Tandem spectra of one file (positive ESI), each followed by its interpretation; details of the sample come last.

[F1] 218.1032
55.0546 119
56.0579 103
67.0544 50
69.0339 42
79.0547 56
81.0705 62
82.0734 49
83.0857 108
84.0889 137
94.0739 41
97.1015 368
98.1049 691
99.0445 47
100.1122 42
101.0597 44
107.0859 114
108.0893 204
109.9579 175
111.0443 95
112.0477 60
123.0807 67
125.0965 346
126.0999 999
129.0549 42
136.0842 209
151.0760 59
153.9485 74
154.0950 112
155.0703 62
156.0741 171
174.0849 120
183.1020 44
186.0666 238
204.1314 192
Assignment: By mass alone: 155.0703 C8H11O3+, 151.0760 C9H11O2+, 111.0443 C6H7O2+, 83.0857 C6H11+, 81.0705 C6H9+, 79.0547 C6H7+, 67.0544 C5H7+, 55.0546 C4H7+. RT 12.0 min.

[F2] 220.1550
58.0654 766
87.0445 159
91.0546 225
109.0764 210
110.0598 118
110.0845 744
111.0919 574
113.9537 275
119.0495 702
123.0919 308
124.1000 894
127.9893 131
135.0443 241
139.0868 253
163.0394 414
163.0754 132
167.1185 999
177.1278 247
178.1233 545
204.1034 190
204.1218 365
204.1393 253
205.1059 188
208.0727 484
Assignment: Tentative composition C10H22NO4+. This scan alone may not settle the call. Much of the strong signal is not assigned to this ion. RT 12.0 min.

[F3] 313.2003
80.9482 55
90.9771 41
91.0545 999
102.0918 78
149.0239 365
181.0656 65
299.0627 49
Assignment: By mass alone: 102.0918 C5H12NO+, 91.0545 C7H7+. Commonly read as 91.0545 (benzyl or tropylium), though other structures fit. RT 12.0 min.

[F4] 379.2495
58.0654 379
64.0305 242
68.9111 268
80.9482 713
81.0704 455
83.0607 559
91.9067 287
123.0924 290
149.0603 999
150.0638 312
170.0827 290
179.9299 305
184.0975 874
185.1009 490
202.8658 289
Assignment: By mass alone: 123.0924 C7H11N2+, 83.0607 C4H7N2+, 81.0704 C6H9+, 58.0654 C3H8N+. RT 12.1 min.

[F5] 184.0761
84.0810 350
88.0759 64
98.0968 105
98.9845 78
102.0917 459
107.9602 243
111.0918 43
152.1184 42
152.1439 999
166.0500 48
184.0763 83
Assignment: By mass alone: 88.0759 C4H10NO+. RT 12.1 min.

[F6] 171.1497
55.0545 40 C4H7+
69.0702 48 C5H9+
72.0446 435 C3H6NO+ (loss of C6H13N)
83.0858 141 C6H11+ (loss of C3H8N2O)
89.0712 725 C3H9N2O+ (loss of C6H10)
93.0703 35 C7H9+ (loss of C2H10N2O)
111.0809 44 C7H11O+ (loss of C2H8N2)
125.0962 29 C8H13O+ (loss of CH6N2)
171.1495 999 C9H19N2O+ (precursor)
Assignment: [M+H]+ of C9H18N2O; best candidate, uncertain: 3-Cyclohexyl-1,1-dimethylurea, CN(C)C(=O)NC1CCCCC1. RT 12.2 min.
Structure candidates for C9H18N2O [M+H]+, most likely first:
  3-Cyclohexyl-1,1-dimethylurea, CN(C)C(=O)NC1CCCCC1 (64%)
  other (36%)

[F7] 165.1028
65.0388 41 C5H5+
86.9930 57
92.0498 999 C6H6N+ (loss of C3H7NO)
93.0576 307 C6H7N+•
101.0087 87
103.0950 46
105.0036 118
105.0703 53 C8H9+ (loss of CH4N2O)
108.0686 134 C6H8N2+•
119.0193 450
121.1062 57
123.0920 311 C7H11N2+ (loss of C2H2O)
137.0301 49
147.0921 41 C9H11N2+ (loss of H2O)
165.1030 114 C9H13N2O+ (precursor)
Assignment: [M+H]+ of C9H12N2O; probably N-methyl-N'-phenylacetohydrazide, CC(=O)N(C)Nc1ccccc1 or a near isomer. Class: Benzene and substituted derivatives. RT 12.3 min.
Structure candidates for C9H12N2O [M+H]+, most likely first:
  N-methyl-N'-phenylacetohydrazide, CC(=O)N(C)Nc1ccccc1 (43%)
  other (57%)

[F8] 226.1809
58.0655 59 C3H8N+
72.0447 77 C3H6NO+
79.0543 133 C6H7+
81.0701 799 C6H9+
88.0760 54 C4H10NO+
91.0545 808 C7H7+
93.0705 139 C7H9+
95.0859 185 C7H11+
97.0651 696 C6H9O+
105.0702 155 C8H9+
107.0495 358 C7H7O+
107.0861 112 C8H11+
111.0917 59
120.0560 632
133.0653 294
134.0970 167
135.1174 349 C10H15+ (loss of C3H9NO2)
137.1331 617 C10H17+ (loss of C3H7NO2)
151.0759 999
153.1282 186 C10H17O+ (loss of C3H7NO)
163.0764 223
181.1018 122
181.1233 78 C11H17O2+ (loss of C2H7N)
183.0685 139
194.1181 288
194.1665 70
208.1359 76
208.1698 441 C13H22NO+ (loss of H2O)
226.1814 706 C13H24NO2+ (precursor)
Assignment: Composition C13H24NO2+; not identified further. This scan alone may not settle the call. RT 12.3 min.

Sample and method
Acquired on: Q Exactive
Preparation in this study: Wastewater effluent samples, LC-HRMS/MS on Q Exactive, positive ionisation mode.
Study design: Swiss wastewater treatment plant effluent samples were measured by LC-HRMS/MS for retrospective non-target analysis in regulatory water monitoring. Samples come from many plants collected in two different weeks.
Run details: method: positive mode LC-MS/MS Q Exactive; material: wastewater effluent
Title: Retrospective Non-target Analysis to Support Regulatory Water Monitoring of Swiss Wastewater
Keywords: wastewater, wastewater effluent
Repository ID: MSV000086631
